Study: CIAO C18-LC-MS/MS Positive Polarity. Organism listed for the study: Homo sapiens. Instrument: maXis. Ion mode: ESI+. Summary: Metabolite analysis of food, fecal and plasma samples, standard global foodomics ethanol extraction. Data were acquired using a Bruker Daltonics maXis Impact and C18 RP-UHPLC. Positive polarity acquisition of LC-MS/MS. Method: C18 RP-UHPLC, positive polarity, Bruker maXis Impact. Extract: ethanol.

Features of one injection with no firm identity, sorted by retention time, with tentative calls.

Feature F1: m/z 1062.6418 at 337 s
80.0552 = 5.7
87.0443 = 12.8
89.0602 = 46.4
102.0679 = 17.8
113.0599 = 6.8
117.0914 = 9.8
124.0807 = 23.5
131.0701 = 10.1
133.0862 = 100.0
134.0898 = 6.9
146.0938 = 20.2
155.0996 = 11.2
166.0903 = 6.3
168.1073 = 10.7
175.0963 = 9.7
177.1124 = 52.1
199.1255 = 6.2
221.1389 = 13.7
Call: Fragments with one fitting formula: 133.0862 C6H13O3+, 131.0701 C6H11O3+, 117.0914 C6H13O2+, 113.0599 C6H9O2+, 89.0602 C4H9O2+, 87.0443 C4H7O2+. Often a marker: 133.0862 (polyethylene glycol unit), 89.0602 (polyethylene glycol unit); isomers are possible.

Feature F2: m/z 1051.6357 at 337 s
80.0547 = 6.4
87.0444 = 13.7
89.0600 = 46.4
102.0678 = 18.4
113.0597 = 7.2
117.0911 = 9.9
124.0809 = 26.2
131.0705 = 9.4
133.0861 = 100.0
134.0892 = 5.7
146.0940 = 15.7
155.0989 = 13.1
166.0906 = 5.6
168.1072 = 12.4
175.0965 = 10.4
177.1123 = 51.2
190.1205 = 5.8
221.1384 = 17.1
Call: Fragments with one fitting formula: 133.0861 C6H13O3+, 131.0705 C6H11O3+, 117.0911 C6H13O2+, 113.0597 C6H9O2+, 89.0600 C4H9O2+, 87.0444 C4H7O2+. Often a marker: 133.0861 (polyethylene glycol unit), 89.0600 (polyethylene glycol unit); isomers are possible.

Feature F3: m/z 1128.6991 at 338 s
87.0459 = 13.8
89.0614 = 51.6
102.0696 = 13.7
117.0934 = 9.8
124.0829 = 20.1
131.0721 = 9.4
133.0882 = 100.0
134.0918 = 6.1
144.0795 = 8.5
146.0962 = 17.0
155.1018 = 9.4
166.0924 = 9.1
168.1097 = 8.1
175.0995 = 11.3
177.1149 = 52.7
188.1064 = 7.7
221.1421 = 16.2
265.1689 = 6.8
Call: Fragments with one fitting formula: 146.0962 C10H12N+, 144.0795 C10H10N+.

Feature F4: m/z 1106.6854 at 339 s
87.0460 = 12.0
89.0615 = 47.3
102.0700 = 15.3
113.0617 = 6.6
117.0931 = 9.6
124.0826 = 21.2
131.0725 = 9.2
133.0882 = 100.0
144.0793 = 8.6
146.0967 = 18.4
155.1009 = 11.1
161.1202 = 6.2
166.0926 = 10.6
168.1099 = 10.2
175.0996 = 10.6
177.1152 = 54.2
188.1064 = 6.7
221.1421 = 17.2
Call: Tentative composition C49H104NO25+.
Assigned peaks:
- 188.1064: C12H14NO+
- 177.1152: C11H15NO+•
- 175.0996: C11H13NO+•

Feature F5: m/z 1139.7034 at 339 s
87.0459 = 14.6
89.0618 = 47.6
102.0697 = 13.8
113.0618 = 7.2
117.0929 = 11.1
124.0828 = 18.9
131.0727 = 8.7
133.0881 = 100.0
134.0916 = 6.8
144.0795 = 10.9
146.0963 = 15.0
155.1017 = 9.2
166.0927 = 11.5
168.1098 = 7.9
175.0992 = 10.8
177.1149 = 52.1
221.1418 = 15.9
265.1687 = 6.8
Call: Fragments with one fitting formula: 146.0963 C10H12N+, 144.0795 C10H10N+.

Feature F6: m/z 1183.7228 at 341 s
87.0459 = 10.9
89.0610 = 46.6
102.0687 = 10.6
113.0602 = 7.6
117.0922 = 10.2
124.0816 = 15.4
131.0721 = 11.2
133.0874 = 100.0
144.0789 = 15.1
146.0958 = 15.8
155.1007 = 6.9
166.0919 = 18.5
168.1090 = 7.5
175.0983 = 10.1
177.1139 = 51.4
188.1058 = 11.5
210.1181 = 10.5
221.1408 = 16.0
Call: Fragments with one fitting formula: 146.0958 C10H12N+, 113.0602 C6H9O2+.

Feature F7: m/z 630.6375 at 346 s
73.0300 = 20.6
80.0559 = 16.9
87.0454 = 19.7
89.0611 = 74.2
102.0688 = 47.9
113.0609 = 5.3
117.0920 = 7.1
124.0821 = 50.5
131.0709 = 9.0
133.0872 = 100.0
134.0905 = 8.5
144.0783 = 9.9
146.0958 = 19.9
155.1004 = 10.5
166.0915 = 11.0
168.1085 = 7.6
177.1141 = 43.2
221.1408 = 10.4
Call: Fragments with one fitting formula: 146.0958 C10H12N+, 131.0709 C6H11O3+.

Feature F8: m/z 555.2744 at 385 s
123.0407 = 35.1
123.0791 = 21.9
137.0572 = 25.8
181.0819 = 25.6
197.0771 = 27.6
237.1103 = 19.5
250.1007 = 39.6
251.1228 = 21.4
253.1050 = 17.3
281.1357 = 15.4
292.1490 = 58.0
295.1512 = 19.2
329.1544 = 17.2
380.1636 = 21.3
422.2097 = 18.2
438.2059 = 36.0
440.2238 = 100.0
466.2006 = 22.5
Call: Unassigned.

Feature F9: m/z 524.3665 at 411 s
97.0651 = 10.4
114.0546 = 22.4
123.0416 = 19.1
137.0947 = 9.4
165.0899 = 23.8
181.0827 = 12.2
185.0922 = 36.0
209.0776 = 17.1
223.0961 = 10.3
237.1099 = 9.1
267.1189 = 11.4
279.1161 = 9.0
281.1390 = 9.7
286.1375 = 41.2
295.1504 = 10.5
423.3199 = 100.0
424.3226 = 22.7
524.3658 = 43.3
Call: Fragments with one fitting formula: 114.0546 C5H8NO2+, 97.0651 C6H9O+. Tentative formulas, best first: C28H50N3O6+ (90% of fragment height).

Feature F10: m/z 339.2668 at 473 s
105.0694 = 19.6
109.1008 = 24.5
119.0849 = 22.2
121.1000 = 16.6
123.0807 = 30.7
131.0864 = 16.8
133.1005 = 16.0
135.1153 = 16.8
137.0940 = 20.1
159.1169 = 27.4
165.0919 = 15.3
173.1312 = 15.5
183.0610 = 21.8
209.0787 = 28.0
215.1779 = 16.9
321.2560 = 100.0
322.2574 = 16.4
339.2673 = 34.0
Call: Tentative composition C24H35O+.
Assigned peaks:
- 339.2673: C24H35O+ precursor
- 321.2560: C24H33+
- 215.1779: C16H23+
- 173.1312: C13H17+
- 159.1169: C12H15+
- 133.1005: C10H13+
- 121.1000: C9H13+
- 119.0849: C9H11+
- 109.1008: C8H13+
- 105.0694: C8H9+

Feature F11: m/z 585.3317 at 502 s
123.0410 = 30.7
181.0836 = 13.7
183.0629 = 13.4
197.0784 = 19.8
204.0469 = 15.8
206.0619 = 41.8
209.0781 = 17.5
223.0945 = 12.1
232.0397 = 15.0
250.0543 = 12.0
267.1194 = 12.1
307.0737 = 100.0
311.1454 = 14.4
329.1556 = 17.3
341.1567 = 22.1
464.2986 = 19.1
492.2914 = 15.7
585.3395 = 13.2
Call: Not annotated.

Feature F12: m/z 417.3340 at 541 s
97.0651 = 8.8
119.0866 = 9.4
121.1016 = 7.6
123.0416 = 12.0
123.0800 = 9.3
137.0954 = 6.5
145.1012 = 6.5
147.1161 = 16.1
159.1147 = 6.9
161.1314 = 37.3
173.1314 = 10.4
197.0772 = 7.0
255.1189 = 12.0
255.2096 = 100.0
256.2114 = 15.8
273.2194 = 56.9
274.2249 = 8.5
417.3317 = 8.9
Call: [M+H]+ of C27H44O3; best candidate, uncertain: Tigogenin, CC1CCC2(OC1)OC1CC3C4CCC5CC(O)CCC5(C)C4CCC3(C)C1C2C.
Ranked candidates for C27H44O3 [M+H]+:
- 54% Tigogenin, CC1CCC2(OC1)OC1CC3C4CCC5CC(O)CCC5(C)C4CCC3(C)C1C2C
- 9% CC1CCC2(OC1)OC1CC3C4CCC5CCC(O)CC5(C)C4CCC3(C)C1C2C
- 3% CC1=C(CCC(C)CO)OC2CC3C4CCC5CC(O)CCC5(C)C4CCC3(C)C12
- 34% not listed
Assigned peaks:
- 417.3317: C27H45O3+ precursor
- 273.2194: C19H29O+
- 255.2096: C19H27+
- 173.1314: C13H17+
- 161.1314: C12H17+
- 147.1161: C11H15+
- 145.1012: C11H13+
- 137.0954: C9H13O+
- 121.1016: C9H13+
- 97.0651: C6H9O+

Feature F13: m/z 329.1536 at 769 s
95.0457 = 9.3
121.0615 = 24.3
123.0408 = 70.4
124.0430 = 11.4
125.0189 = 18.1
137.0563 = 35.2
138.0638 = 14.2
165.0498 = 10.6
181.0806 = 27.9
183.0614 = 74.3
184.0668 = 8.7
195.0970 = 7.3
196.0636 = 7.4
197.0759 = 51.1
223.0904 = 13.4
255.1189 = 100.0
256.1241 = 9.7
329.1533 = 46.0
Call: Tentative composition C14H26NaO7+. A better scan would help confirm this.
Assigned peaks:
- 329.1533: C14H26NaO7+ precursor
- 255.1189: C11H20NaO5+
- 183.0614: C7H12NaO4+
- 137.0563: C6H10NaO2+
- 121.0615: C6H10NaO+
- 95.0457: C4H8NaO+

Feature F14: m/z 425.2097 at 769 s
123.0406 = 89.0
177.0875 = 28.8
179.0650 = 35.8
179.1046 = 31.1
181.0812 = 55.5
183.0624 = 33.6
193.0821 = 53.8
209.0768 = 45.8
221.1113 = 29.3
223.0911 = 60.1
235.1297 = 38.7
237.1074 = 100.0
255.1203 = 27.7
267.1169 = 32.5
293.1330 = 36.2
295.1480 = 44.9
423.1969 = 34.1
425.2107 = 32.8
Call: Tentative composition C20H34NaO8+. A better scan would help confirm this.
Assigned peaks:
- 425.2107: C20H34NaO8+ precursor
- 237.1074: C11H18NaO4+
- 235.1297: C12H20NaO3+
- 209.0768: C9H14NaO4+
- 193.0821: C9H14NaO3+
- 183.0624: C7H12NaO4+
- 179.1046: C9H16NaO2+
- 177.0875: C9H14NaO2+
